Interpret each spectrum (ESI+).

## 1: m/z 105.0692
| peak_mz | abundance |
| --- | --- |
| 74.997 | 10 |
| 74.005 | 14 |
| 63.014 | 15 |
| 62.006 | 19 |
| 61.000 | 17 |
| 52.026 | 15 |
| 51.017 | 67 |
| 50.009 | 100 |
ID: Ion formula C8H9+; adduct and structure open. Some main peaks are unassigned, so the spectrum may be mixed. Observed at 1.9 min.

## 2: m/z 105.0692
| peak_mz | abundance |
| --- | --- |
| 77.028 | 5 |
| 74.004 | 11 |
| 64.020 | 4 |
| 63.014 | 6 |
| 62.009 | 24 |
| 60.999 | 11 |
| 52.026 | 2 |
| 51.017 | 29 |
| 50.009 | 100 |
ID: Ion formula C8H9+; adduct and structure open. Some main peaks are unassigned, so the spectrum may be mixed. Observed at 2.0 min.

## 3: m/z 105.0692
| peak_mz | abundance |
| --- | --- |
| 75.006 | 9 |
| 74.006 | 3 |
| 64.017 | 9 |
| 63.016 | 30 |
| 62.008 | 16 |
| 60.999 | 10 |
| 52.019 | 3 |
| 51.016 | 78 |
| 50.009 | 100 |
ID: Ion formula C8H9+; adduct and structure open. Some main peaks are unassigned, so the spectrum may be mixed. Observed at 2.0 min.

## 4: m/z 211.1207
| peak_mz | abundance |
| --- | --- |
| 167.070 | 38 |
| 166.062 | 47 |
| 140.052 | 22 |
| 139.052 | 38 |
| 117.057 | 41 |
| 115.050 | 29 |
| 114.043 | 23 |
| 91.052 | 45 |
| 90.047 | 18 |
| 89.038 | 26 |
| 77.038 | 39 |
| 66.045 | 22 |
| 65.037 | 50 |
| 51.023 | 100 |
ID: C14H15N2+; most likely C14H14N2 as [M+H]+. No structure assigned. Observed at 1.9 min.
Peak formulas, by exact mass: m/z 139.052 C11H7+; m/z 89.038 C7H5+; m/z 77.038 C6H5+; m/z 65.037 C5H5+; m/z 51.023 C4H3+
Chance of each structure for C14H14N2 [M+H]+: N,N-diphenylaziridin-1-amine, c1ccc(N(c2ccccc2)N2CC2)cc1, p=7%; 2-ethenyl-1,1-diphenylhydrazine, C=CNN(c1ccccc1)c1ccccc1, p=5%; other, p=88%

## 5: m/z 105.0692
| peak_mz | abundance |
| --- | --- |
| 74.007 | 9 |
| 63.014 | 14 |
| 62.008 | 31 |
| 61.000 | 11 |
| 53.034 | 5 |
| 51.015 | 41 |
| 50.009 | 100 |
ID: Ion formula C8H9+; adduct and structure open. Some main peaks are unassigned, so the spectrum may be mixed. Observed at 2.0 min.

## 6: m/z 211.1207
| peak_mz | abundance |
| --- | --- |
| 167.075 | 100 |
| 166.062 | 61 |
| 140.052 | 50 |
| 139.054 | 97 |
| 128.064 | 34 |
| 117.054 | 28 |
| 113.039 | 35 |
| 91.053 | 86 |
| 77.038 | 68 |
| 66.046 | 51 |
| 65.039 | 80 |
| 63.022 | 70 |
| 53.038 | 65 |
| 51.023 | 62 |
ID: C14H15N2+; most likely C14H14N2 as [M+H]+. No structure assigned. Observed at 1.9 min.
Peak formulas, by exact mass: m/z 139.054 C11H7+; m/z 113.039 C9H5+; m/z 91.053 C7H7+; m/z 77.038 C6H5+; m/z 65.039 C5H5+; m/z 63.022 C5H3+; m/z 53.038 C4H5+; m/z 51.023 C4H3+
Chance of each structure for C14H14N2 [M+H]+: N,N-diphenylaziridin-1-amine, c1ccc(N(c2ccccc2)N2CC2)cc1, p=7%; 2-ethenyl-1,1-diphenylhydrazine, C=CNN(c1ccccc1)c1ccccc1, p=5%; other, p=88%

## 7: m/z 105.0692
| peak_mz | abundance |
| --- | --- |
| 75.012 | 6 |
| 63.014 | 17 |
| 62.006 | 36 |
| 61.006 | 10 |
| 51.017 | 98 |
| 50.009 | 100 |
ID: Ion formula C8H9+; adduct and structure open. Some main peaks are unassigned, so the spectrum may be mixed. Observed at 2.0 min.

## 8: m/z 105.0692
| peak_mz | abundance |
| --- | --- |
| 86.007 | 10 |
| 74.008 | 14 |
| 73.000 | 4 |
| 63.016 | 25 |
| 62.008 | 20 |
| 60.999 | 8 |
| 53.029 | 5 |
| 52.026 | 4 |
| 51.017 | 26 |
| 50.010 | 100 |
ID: Ion formula C8H9+; adduct and structure open. Some main peaks are unassigned, so the spectrum may be mixed. Observed at 1.9 min.

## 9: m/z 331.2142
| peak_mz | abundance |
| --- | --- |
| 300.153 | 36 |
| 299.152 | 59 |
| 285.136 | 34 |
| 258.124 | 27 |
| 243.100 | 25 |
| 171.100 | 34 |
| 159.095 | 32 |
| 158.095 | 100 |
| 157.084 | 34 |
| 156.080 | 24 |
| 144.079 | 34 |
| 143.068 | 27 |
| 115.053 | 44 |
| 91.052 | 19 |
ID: [M]+ of C23H27N2; best candidate, uncertain: CN1C(=CC2=[N+](C)c3ccccc3C2(C)C)C(C)(C)c2ccccc21. Some main peaks are unassigned, so the spectrum may be mixed. Observed at 1.9 min.

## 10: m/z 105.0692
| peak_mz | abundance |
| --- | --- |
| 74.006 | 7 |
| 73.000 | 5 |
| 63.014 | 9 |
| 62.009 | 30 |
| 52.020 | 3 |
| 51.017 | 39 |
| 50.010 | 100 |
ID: Ion formula C8H9+; adduct and structure open. Some main peaks are unassigned, so the spectrum may be mixed. Observed at 2.0 min.

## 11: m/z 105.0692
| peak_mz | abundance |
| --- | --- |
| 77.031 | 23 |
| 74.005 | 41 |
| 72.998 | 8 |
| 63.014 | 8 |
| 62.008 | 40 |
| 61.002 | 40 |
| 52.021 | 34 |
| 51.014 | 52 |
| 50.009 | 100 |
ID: Ion formula C8H9+; adduct and structure open. Some main peaks are unassigned, so the spectrum may be mixed. Observed at 1.9 min.

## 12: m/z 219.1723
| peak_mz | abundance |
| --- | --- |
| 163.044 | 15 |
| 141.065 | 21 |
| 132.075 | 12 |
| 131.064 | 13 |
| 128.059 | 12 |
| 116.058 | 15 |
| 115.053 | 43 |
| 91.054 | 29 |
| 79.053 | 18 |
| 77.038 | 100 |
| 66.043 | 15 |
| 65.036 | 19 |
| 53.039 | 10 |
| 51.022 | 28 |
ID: C15H23O+; most likely C15H22O as [M+H]+. No structure assigned. A better scan would help confirm this. Observed at 1.8 min.
Peak formulas, by exact mass: m/z 115.053 C9H7+; m/z 91.054 C7H7+; m/z 79.053 C6H7+; m/z 77.038 C6H5+; m/z 53.039 C4H5+; m/z 51.022 C4H3+

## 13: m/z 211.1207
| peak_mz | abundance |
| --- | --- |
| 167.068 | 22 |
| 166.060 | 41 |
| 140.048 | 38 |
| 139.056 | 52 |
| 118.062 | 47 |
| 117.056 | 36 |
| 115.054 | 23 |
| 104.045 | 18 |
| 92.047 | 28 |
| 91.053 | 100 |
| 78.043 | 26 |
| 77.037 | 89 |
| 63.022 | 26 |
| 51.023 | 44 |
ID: C14H15N2+; most likely C14H14N2 as [M+H]+. No structure assigned. A better scan would help confirm this. Observed at 1.9 min.
Peak formulas, by exact mass: m/z 140.048 C10H6N+; m/z 115.054 C9H7+; m/z 91.053 C7H7+; m/z 77.037 C6H5+; m/z 63.022 C5H3+; m/z 51.023 C4H3+
Chance of each structure for C14H14N2 [M+H]+: N,N-diphenylaziridin-1-amine, c1ccc(N(c2ccccc2)N2CC2)cc1, p=6%; 2-ethenyl-1,1-diphenylhydrazine, C=CNN(c1ccccc1)c1ccccc1, p=4%; other, p=90%

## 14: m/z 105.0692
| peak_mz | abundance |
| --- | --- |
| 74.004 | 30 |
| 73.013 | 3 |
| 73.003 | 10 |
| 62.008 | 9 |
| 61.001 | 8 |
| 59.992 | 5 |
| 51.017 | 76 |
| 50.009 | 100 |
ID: Ion formula C8H9+; adduct and structure open. Some main peaks are unassigned, so the spectrum may be mixed. Observed at 2.0 min.

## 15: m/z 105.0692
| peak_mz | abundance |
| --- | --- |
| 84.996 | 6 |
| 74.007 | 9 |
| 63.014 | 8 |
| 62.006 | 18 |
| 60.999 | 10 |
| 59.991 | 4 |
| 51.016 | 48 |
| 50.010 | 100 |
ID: Ion formula C8H9+; adduct and structure open. Some main peaks are unassigned, so the spectrum may be mixed. Observed at 1.9 min.

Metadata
Source: Antarctic bacteria
Instrument: Agilent QTOF
Study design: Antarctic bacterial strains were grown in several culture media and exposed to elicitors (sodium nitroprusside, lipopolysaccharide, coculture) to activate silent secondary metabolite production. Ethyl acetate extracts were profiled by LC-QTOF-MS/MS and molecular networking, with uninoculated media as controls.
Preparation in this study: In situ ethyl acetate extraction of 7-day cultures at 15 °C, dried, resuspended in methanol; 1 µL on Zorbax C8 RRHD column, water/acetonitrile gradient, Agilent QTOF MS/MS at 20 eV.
Treatment: lipopolysaccharide (LPS)
Medium: ES
Study: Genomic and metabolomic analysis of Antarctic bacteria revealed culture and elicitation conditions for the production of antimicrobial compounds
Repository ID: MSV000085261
